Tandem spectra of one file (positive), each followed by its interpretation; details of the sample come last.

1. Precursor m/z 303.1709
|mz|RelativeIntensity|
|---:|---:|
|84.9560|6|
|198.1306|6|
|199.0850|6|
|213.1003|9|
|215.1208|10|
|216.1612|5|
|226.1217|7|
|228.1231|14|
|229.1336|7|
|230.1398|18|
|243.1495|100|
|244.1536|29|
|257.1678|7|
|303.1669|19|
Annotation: Ion formula C17H23N2O3+; adduct and structure open. A better scan would help confirm this. RT = 287 s

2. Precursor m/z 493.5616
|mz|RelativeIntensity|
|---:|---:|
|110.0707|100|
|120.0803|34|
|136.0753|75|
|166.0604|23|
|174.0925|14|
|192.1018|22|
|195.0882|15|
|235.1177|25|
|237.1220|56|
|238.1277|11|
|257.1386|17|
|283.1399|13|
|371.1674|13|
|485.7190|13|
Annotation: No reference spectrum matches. No formula scored well. Fragments with one fitting formula: 136.0753 C8H10NO+, 120.0803 C8H10N+, 110.0707 C5H8N3+. RT = 207 s

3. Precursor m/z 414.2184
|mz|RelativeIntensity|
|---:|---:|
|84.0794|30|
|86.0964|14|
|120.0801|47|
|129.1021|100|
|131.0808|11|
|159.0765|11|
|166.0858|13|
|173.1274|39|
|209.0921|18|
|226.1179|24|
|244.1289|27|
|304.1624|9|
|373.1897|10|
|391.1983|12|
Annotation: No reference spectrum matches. No formula scored well. Fragments with one fitting formula: 159.0765 C6H11N2O3+, 131.0808 C5H11N2O2+, 129.1021 C6H13N2O+, 120.0801 C8H10N+, 86.0964 C5H12N+. RT = 212 s

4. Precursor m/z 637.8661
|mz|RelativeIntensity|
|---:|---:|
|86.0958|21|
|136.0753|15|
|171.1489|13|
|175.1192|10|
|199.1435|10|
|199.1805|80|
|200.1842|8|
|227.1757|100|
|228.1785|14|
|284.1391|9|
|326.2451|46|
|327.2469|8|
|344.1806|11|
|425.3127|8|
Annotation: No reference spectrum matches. No formula scored well. Fragments with one fitting formula: 171.1489 C9H19N2O+, 136.0753 C8H10NO+, 86.0958 C5H12N+. RT = 228 s

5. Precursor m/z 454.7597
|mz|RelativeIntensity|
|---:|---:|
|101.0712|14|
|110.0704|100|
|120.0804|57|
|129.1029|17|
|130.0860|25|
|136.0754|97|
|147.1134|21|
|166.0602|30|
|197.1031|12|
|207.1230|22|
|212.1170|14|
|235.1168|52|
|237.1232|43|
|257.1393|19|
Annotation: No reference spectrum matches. No formula scored well. Fragments with one fitting formula: 136.0754 C8H10NO+, 130.0860 C6H12NO2+, 120.0804 C8H10N+, 110.0704 C5H8N3+, 101.0712 C4H9N2O+. RT = 200 s

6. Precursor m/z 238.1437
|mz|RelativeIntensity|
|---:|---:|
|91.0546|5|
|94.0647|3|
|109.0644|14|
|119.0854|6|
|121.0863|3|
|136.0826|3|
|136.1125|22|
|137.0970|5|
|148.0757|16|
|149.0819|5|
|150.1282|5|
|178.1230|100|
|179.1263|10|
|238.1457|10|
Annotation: C13H20NO3+; most likely C13H19NO3 as [M+H]+. No structure assigned. RT = 295 s.
Fragment ions: 91.0546 C7H7+; 109.0644 C7H9O+; 119.0854 C9H11+; 136.1125 C9H14N+; 148.0757 C9H10NO+; 150.1282 C10H16N+; 178.1230 C11H16NO+; 238.1457 C13H20NO3+ precursor

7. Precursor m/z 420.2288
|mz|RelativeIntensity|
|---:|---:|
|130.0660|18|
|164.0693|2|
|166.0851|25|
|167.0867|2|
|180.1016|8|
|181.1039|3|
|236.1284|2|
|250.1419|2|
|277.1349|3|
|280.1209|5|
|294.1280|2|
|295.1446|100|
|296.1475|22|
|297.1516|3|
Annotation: Tentative composition C25H30N3O3+. RT = 301 s

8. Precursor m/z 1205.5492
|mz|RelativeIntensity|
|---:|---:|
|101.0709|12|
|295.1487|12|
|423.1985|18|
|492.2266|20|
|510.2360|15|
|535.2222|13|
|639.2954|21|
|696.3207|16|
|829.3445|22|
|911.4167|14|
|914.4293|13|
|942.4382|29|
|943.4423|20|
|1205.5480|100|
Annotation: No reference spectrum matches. No formula scored well. Fragments with one fitting formula: 101.0709 C4H9N2O+. RT = 226 s

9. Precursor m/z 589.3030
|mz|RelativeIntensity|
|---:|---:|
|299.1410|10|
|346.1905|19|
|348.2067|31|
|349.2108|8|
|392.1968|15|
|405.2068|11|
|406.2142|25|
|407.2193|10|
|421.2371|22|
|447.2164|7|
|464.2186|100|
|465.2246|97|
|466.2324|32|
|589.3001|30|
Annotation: C33H41N4O6+; most likely C33H40N4O6 as [M+H]+. No structure assigned. Likely class: Tetrapyrroles and derivatives. RT = 275 s.
Fragment ions: 346.1905 C22H24N3O+; 348.2067 C22H26N3O+; 405.2068 C29H27NO+•; 406.2142 C29H28NO+; 447.2164 C28H31O5+; 464.2186 C28H32O6+•; 465.2246 C28H33O6+; 466.2324 C26H32N3O5+; 589.3001 C33H41N4O6+ precursor
Chance of each structure for C33H40N4O6 [M+H]+: CC=C1C(=CC2=NC(=Cc3[nH]c(CC4NC(=O)C(CC)=C4C)c(C)c3CCC(=O)O)C(CCC(=O)O)=C2C)NC(=O)C1C (in silico) (0.13); other (0.87)

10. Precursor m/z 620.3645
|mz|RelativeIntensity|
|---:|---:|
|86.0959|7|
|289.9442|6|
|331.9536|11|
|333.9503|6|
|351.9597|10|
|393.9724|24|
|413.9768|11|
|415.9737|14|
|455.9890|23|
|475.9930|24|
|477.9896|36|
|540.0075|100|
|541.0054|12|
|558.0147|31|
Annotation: Ion formula C31H50N5O8+; adduct and structure open. A better scan would help confirm this. Much of the strong signal is not assigned to this ion. RT = 251 s

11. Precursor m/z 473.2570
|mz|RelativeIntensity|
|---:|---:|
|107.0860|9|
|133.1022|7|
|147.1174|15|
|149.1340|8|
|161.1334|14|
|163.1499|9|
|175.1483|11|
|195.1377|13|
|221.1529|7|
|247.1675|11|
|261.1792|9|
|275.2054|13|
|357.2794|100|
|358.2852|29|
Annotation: Ion formula C24H41O7S+; adduct and structure open. RT = 312 s

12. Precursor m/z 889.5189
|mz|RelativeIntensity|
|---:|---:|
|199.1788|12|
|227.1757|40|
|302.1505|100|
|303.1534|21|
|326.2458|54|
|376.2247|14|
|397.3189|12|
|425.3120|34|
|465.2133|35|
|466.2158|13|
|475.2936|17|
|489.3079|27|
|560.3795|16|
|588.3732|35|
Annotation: Tentatively CC(C)CC(N)C(=O)NC(CC(C)C)C(=O)NC(C(=O)NC(C(=O)NC(Cc1ccc(O)cc1)C(=O)N1CCCC1C(=O)NC(Cc1c[nH]c2ccccc12)C(=O)O)C(C)C)C(C)C or a related isomer (C47H68N8O9, [M+H]+). Likely class: Polypeptides. RT = 261 s.
Fragment ions: 227.1757 C12H23N2O2+; 326.2458 C22H32NO+; 475.2936 C30H39N2O3+; 588.3732 C31H50N5O6+
Chance of each structure for C47H68N8O9 [M+H]+: CC(C)CC(N)C(=O)NC(CC(C)C)C(=O)NC(C(=O)NC(C(=O)NC(Cc1ccc(O)cc1)C(=O)N1CCCC1C(=O)NC(Cc1c[nH]c2ccccc12)C(=O)O)C(C)C)C(C)C (0.67); other (0.33)

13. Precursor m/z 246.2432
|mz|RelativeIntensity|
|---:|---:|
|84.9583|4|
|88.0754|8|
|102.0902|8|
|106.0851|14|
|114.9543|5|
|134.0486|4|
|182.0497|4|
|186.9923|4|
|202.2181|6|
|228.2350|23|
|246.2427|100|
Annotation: Ion formula C14H32NO2+; adduct and structure open. A better scan would help confirm this. RT = 267 s

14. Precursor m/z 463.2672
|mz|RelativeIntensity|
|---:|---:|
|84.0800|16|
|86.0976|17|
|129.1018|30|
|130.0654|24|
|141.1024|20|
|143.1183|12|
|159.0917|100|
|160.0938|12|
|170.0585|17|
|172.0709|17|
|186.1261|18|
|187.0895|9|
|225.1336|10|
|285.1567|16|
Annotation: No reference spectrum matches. No formula scored well. Fragments with one fitting formula: 172.0709 C6H10N3O3+, 159.0917 C10H11N2+, 141.1024 C7H13N2O+, 130.0654 C9H8N+, 129.1018 C6H13N2O+, 84.0800 C5H10N+. RT = 241 s

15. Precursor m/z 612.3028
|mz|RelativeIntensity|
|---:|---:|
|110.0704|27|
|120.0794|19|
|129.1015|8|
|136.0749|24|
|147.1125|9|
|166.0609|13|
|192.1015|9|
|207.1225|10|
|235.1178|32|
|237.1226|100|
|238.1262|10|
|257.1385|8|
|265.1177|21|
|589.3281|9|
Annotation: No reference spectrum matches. No formula scored well. Fragments with one fitting formula: 147.1125 C6H15N2O2+, 129.1015 C6H13N2O+, 110.0704 C5H8N3+. RT = 202 s

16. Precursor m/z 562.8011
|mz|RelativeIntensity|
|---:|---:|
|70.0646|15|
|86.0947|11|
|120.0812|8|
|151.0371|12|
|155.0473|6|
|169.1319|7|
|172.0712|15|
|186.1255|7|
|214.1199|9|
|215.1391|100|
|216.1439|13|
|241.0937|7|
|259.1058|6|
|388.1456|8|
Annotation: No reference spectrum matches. No formula scored well. Fragments with one fitting formula: 172.0712 C6H10N3O3+, 70.0646 C4H8N+. RT = 220 s

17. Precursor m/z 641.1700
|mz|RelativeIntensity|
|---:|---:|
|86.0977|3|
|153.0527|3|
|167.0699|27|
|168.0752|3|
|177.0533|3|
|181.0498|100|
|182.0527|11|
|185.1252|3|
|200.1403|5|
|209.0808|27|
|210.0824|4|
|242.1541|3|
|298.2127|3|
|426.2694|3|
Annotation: Tentative composition C28H33O17+. RT = 215 s.
Fragment ions: 167.0699 C9H11O3+; 181.0498 C9H9O4+; 209.0808 C11H13O4+

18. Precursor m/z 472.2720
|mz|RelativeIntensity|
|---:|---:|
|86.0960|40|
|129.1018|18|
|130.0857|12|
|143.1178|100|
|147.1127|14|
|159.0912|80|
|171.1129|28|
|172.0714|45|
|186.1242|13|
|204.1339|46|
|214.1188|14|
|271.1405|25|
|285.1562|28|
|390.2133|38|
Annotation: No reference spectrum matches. No formula scored well. Fragments with one fitting formula: 172.0714 C6H10N3O3+, 159.0912 C10H11N2+, 147.1127 C6H15N2O2+, 143.1178 C7H15N2O+, 130.0857 C6H12NO2+, 129.1018 C6H13N2O+, 86.0960 C5H12N+. RT = 208 s

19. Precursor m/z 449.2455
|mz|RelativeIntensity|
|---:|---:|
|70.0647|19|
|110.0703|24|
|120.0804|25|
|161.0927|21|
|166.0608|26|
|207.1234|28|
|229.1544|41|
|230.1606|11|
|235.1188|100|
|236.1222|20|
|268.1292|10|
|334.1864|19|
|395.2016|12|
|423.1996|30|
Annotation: Reads as magnesium adduct ion (MgC17H37N4O8+). RT = 211 s

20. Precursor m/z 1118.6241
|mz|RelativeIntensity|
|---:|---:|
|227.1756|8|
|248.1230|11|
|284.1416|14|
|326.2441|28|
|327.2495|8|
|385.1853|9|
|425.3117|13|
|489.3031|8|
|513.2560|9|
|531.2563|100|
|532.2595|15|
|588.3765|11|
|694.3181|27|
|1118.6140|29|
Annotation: Tentative composition C56H84N11O13+. Much of the strong signal is not assigned to this ion. RT = 246 s

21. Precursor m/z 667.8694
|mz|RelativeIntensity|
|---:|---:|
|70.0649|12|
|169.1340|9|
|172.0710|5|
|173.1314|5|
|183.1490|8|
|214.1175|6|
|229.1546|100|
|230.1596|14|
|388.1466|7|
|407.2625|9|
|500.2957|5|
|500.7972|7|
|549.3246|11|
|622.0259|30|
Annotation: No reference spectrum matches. No formula scored well. Fragments with one fitting formula: 173.1314 C13H17+, 70.0649 C4H8N+. RT = 246 s

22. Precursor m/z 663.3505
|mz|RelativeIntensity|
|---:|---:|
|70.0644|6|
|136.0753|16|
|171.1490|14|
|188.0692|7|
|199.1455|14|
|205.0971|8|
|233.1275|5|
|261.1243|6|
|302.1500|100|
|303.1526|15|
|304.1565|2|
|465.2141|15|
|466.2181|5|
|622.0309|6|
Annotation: [M+H]+ of C35H46N6O7; probably Tynorphin, CC(C)C(N)C(=O)NC(C(=O)NC(Cc1ccc(O)cc1)C(=O)N1CCCC1C(=O)NC(Cc1c[nH]c2ccccc12)C(=O)O)C(C)C or a near isomer. Likely class: Polypeptides. RT = 221 s.
Fragment ions: 70.0644 C4H8N+; 136.0753 C8H10NO+; 171.1490 C9H19N2O+; 188.0692 C11H10NO2+; 205.0971 C11H13N2O2+; 233.1275 C13H17N2O2+; 465.2141 C27H31NO6+•
Chance of each structure for C35H46N6O7 [M+H]+: Tynorphin, CC(C)C(N)C(=O)NC(C(=O)NC(Cc1ccc(O)cc1)C(=O)N1CCCC1C(=O)NC(Cc1c[nH]c2ccccc12)C(=O)O)C(C)C (0.75); other (0.25)

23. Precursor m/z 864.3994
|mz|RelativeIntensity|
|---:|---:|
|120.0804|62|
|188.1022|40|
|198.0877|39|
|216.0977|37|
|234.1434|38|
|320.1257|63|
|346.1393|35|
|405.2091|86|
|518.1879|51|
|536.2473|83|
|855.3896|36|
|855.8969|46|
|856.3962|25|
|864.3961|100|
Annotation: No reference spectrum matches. No formula scored well. Fragments with one fitting formula: 120.0804 C8H10N+. RT = 205 s

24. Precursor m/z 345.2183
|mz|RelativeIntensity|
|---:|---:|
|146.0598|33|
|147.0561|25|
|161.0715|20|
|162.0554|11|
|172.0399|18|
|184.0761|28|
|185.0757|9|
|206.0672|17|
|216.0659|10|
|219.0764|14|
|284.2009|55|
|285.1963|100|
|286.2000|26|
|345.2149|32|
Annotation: C20H29N2O3+; most likely C20H28N2O3 as [M+H]+. No structure assigned. A better scan would help confirm this. RT = 319 s.
Fragment ions: 146.0598 C9H8NO+; 162.0554 C9H8NO2+; 184.0761 C12H10NO+; 206.0672 C10H10N2O3+•; 219.0764 C11H11N2O3+; 284.2009 C19H26NO+; 285.1963 C18H25N2O+; 345.2149 C20H29N2O3+ precursor

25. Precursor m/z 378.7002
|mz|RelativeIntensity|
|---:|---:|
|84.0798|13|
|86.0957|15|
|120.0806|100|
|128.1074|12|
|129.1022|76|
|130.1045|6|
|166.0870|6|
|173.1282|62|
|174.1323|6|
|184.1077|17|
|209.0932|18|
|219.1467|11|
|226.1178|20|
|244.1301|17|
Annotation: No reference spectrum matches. No formula scored well. Fragments with one fitting formula: 173.1282 C8H17N2O2+, 129.1022 C6H13N2O+, 120.0806 C8H10N+, 86.0957 C5H12N+. RT = 209 s

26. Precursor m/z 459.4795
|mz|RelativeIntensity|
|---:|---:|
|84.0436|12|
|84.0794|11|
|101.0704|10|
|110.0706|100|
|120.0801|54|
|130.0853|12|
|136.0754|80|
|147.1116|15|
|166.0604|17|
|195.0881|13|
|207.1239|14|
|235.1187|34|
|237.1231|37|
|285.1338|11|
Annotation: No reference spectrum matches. No formula scored well. Fragments with one fitting formula: 136.0754 C8H10NO+, 120.0801 C8H10N+, 110.0706 C5H8N3+, 101.0704 C4H9N2O+, 84.0436 C4H6NO+. RT = 202 s

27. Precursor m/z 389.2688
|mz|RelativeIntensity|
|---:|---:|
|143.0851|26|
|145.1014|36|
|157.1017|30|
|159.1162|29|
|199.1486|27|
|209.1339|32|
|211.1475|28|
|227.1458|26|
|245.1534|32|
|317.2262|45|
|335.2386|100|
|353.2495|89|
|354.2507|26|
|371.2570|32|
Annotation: Ion formula C24H37O4+; adduct and structure open. A better scan would help confirm this. RT = 292 s

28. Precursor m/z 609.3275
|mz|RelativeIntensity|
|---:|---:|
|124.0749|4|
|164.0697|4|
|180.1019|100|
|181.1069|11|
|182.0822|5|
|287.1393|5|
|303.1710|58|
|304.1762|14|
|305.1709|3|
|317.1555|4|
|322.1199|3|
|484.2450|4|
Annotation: C33H45N4O7+; most likely C33H44N4O7 as [M+H]+. No structure assigned. Likely class: Tetrapyrroles and derivatives. RT = 265 s.
Fragment ions: 124.0749 C7H10NO+; 164.0697 C9H10NO2+; 180.1019 C10H14NO2+; 303.1710 C20H21N3+•; 484.2450 C31H34NO4+
Chance of each structure for C33H44N4O7 [M+H]+: CCC1=C(C)C(Cc2[nH]c(Cc3[nH]c(CC4NC(=O)C(C)=C4CCO)c(C)c3CCC(=O)O)c(CCC(=O)O)c2C)NC1=O (0.30); CC=C1C(=O)NC(Cc2[nH]c(Cc3[nH]c(=CC4NC(=O)C(C)C4CC)c(=CO)c3CCC(=O)O)c(CCC(=O)O)c2C)C1C (0.04); CCC1C(=O)NC(Cc2[nH]c(Cc3[nH]c(C=C4NC(=O)C(C)C4CC)c(C)c3CCC(=O)O)c(CCC(=O)O)c2C)C1=CO (0.04); other (0.62)

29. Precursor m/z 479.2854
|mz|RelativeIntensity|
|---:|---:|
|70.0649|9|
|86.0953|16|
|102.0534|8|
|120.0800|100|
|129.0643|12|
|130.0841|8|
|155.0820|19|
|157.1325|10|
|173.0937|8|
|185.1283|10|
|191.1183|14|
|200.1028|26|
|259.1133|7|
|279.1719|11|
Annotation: C24H39N4O6+; most likely C24H38N4O6 as [M+H]+. No structure assigned. A better scan would help confirm this. RT = 201 s.
Fragment ions: 70.0649 C4H8N+; 86.0953 C5H12N+; 120.0800 C8H10N+; 155.0820 C7H11N2O2+; 157.1325 C8H17N2O+; 185.1283 C9H17N2O2+; 191.1183 C11H15N2O+; 200.1028 C8H14N3O3+

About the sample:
Sample origin: Acinonyx jubatus
Mass spectrometer: maXis
Data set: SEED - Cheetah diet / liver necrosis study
Tags: cheetah, liver, diet, food, fecal
Accession: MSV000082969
